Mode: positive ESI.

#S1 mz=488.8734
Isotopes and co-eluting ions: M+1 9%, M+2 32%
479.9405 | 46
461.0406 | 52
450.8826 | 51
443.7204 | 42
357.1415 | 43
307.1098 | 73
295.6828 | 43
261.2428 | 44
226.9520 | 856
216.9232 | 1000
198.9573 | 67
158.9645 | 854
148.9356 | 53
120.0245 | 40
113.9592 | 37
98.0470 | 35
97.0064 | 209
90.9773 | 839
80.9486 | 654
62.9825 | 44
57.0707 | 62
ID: Likely inorganic or metal-containing ion. Estimated probability 0.80. Elutes at 568 s. Energy setting: 27.5.

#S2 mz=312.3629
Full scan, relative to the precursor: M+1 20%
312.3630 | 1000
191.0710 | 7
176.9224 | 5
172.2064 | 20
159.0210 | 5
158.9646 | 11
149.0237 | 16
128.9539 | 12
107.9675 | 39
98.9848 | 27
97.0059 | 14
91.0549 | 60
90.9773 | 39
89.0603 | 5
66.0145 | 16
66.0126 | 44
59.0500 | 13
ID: Fragments with one fitting formula: 172.2064 C11H26N+, 91.0549 C7H7+, 89.0603 C4H9O2+, 59.0500 C3H7O+. Elutes at 573 s. Energy setting: 27.5.

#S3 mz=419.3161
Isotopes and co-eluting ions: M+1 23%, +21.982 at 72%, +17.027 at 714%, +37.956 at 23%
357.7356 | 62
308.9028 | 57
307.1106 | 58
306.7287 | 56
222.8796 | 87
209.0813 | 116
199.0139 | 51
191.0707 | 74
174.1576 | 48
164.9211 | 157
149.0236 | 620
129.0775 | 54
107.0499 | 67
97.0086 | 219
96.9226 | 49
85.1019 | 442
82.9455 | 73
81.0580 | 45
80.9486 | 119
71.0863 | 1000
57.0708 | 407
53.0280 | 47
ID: Tentative formulas, best first: C26H43O4+ (44% of fragment height). If right, neutral C26H42O4, [M+H]+. If C26H43O4+: assigned ions: 209.0813 C11H13O4+, 191.0707 C11H11O3+, 149.0236 C8H5O3+, 107.0499 C7H7O+, 85.1019 C6H13+, 71.0863 C5H11+, 57.0708 C4H9+. Elutes at 563 s. Energy setting: 27.5.

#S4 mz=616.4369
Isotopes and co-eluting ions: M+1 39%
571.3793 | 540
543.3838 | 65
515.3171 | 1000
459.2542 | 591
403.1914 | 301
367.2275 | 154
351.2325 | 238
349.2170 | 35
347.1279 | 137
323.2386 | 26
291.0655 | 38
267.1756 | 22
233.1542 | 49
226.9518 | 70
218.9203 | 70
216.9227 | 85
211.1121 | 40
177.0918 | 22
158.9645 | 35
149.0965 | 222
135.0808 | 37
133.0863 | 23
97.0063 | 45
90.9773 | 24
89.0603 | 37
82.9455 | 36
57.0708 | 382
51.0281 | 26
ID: Neutral losses: C2H7N to 571.3793. Tentative formulas, best first: C40H58NO4+ (72% of fragment height). If C40H58NO4+: main product ions: 571.3793 C38H51O4+, 543.3838 C37H51O3+, 515.3171 C34H43O4+, 459.2542 C30H35O4+, 403.1914 C26H27O4+, 367.2275 C24H31O3+, 351.2325 C24H31O2+, 233.1542 C15H21O2+, 211.1121 C15H15O+, 149.0965 C10H13O+, 57.0708 C4H9+. Elutes at 564 s. Energy setting: 27.5.

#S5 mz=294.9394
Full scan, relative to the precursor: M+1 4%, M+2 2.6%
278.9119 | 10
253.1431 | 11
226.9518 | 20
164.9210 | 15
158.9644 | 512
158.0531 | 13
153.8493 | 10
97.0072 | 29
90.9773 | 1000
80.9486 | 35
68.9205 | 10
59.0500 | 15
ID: Likely inorganic or metal-containing ion. Estimated probability 0.80. Elutes at 565 s. Energy setting: 27.5.

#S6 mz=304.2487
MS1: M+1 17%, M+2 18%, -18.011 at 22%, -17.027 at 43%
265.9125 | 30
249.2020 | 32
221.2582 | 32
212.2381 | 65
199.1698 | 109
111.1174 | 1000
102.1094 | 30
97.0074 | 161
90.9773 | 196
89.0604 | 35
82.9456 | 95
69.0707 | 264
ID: Likely 2,2,4-Trimethyl-1,3-pentadienol diisobutyrate, CC(C)C(=O)OCC(C)(C)C(OC(=O)C(C)C)C(C)C or a close isomer (C16H30O4, [M+NH4]+). Class: Carboxylic acids and derivatives. Estimated probability 0.82. Elutes at 566 s. Energy setting: 27.5.
Possible structures for C16H30O4 [M+NH4]+ (probability): 2,2,4-Trimethyl-1,3-pentadienol diisobutyrate, CC(C)C(=O)OCC(C)(C)C(OC(=O)C(C)C)C(C)C: 0.45 | other: 0.55
Annotated peaks: 69.0707 = C5H9+ | 111.1174 = C8H15+ | 199.1698 = C12H23O2+ | 212.2381 = C14H30N+ (C2H4O4 lost)

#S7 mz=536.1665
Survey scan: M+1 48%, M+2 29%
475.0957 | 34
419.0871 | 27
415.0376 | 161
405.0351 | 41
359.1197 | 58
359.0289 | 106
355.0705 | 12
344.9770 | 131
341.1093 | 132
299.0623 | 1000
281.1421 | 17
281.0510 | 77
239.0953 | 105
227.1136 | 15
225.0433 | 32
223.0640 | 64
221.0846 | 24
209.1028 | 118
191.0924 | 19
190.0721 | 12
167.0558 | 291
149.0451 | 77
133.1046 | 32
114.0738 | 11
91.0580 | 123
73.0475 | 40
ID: Likely siloxane background ion. Estimated probability 0.95. Elutes at 572 s. Energy setting: 27.5.

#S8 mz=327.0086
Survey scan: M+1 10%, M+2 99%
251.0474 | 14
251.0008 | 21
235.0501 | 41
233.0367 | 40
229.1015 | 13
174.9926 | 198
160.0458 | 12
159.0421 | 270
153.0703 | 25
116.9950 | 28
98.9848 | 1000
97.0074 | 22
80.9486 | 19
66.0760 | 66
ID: Ion formula probably C9H19Cl3O4P+. Elutes at 573 s. Energy setting: 27.5.

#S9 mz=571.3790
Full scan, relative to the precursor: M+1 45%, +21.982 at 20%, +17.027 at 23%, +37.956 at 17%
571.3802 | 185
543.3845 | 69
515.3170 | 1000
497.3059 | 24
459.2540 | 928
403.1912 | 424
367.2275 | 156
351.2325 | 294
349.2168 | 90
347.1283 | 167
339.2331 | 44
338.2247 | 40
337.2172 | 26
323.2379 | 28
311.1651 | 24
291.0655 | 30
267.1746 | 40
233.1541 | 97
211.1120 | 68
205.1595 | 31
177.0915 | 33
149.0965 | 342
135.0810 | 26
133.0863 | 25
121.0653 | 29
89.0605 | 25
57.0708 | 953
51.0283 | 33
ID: Neutral losses: C4H8 to 515.3170. Fragments with one fitting formula: 149.0965 C10H13O+. Elutes at 562 s. Energy setting: 27.5.

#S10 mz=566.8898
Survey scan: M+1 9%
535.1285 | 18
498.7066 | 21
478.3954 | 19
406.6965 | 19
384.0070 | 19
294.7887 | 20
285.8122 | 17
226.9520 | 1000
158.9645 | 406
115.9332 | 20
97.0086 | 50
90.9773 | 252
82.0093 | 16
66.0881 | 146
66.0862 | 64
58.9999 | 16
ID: Likely inorganic or metal-containing ion. Estimated probability 0.80. Elutes at 569 s. Energy setting: 27.5.

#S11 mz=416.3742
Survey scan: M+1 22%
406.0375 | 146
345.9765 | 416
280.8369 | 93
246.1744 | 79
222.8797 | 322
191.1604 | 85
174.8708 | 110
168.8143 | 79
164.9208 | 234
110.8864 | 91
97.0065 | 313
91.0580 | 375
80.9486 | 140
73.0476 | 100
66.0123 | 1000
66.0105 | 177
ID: Ion formula probably C24H50NO4+. A better scan would help confirm this. Much of the strong signal is not assigned to this ion. Elutes at 571 s. Energy setting: 27.5.

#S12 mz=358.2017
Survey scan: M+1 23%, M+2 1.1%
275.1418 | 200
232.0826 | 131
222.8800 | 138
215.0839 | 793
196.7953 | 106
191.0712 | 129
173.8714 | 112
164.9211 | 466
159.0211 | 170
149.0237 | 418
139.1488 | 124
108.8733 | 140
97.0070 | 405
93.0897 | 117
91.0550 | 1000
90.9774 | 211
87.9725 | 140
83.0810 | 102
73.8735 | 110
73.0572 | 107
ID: Ion formula probably C21H28NO4+. This spectrum alone may not be enough to confirm it. Much of the strong signal is not assigned to this ion. Elutes at 573 s. Energy setting: 27.5.

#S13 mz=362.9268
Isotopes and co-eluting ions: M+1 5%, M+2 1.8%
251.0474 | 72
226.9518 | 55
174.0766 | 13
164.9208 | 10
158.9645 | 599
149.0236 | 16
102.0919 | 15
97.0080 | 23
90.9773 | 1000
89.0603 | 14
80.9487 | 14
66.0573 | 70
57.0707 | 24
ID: Probably not a sample metabolite as such: salt cluster ion, C5H5O10Na6+. Estimated probability 0.94. Elutes at 573 s. Energy setting: 27.5.

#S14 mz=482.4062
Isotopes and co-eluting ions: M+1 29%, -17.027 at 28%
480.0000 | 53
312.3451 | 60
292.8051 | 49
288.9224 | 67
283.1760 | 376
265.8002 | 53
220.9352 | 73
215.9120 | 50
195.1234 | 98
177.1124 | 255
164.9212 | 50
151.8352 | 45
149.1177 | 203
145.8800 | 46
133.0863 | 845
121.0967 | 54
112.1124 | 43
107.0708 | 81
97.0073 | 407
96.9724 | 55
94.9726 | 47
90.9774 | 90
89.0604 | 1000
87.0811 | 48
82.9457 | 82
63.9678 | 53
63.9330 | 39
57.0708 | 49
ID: Likely formula C25H52O7 ([M+NH4]+, ion C25H56NO7+). Estimated probability 0.88. Elutes at 574 s. Energy setting: 27.5.
Possible structures for C25H52O7 [M+NH4]+ (probability): CCCCCCCCCCCCCOCCOCCOCCOCCOCCOCCO: 0.27 | CCCCCCCCCCCC(C)OCCOCCOCCOCCOCCOCCO (in silico): 0.08 | other: 0.65
Annotated peaks: 57.0708 = C4H9+ | 87.0811 = C5H11O+ | 107.0708 = C4H11O3+ | 149.1177 = C7H17O3+ | 195.1234 = C8H19O5+ | 283.1760 = C12H27O7+

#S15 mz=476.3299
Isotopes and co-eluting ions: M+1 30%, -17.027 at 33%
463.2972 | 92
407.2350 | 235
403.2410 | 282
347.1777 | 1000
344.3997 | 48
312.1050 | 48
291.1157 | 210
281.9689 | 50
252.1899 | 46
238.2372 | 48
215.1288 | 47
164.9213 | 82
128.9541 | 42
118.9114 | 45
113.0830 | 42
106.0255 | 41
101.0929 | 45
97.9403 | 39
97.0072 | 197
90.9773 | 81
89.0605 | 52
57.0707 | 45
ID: Fragments with one fitting formula: 89.0605 C4H9O2+. Elutes at 570 s. Energy setting: 27.5.

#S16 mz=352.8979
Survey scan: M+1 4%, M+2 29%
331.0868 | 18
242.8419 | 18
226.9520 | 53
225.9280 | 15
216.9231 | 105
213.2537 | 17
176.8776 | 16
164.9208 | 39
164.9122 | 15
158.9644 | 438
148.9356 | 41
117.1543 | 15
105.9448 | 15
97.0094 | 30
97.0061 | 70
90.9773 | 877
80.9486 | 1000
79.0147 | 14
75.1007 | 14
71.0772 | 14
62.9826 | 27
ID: Likely inorganic or metal-containing ion. Estimated probability 0.80. Elutes at 563 s. Energy setting: 27.5.

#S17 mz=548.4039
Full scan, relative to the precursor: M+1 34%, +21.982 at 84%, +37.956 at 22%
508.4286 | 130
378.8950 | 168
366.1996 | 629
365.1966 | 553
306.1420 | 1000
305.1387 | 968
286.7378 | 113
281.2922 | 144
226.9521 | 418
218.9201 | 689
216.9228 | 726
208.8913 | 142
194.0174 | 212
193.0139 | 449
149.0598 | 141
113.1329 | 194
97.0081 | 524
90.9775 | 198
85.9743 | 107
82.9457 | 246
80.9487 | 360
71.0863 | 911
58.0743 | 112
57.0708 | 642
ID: Composition C33H55O6+; not identified further. The selected precursor is its M+1 isotope peak. Elutes at 568 s. Energy setting: 27.5.

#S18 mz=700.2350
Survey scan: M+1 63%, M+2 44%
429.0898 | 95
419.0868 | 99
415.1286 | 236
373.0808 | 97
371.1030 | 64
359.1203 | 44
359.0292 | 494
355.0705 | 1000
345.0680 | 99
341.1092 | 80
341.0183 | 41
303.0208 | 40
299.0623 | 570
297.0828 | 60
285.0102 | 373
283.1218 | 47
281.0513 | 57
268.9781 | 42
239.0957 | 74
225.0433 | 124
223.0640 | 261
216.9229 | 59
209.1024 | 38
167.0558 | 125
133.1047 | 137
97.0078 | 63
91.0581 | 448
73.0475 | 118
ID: Likely siloxane background ion. Estimated probability 0.95. Elutes at 562 s. Energy setting: 27.5.

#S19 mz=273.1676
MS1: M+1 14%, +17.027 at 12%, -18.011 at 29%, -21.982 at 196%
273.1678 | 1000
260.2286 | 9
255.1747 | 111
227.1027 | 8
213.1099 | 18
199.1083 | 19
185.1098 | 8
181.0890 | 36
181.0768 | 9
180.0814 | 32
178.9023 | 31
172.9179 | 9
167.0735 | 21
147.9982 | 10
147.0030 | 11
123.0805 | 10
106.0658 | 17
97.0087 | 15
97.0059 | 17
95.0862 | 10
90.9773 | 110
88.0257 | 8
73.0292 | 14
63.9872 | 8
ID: Composition C12H26NaO5+; not identified further. Another ion of the same compound would help confirm this. Elutes at 564 s. Energy setting: 27.5.

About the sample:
Sample origin: Homo sapiens
Acquired on: Thermo Q Exactive Orbitrap
Material: Adipocyte spheroids
Extract: hexane phase
Time: day 12
Method: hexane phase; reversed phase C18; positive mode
Treatment: adipogenic differentiation cocktail
Strain: TERT-hWA
Project: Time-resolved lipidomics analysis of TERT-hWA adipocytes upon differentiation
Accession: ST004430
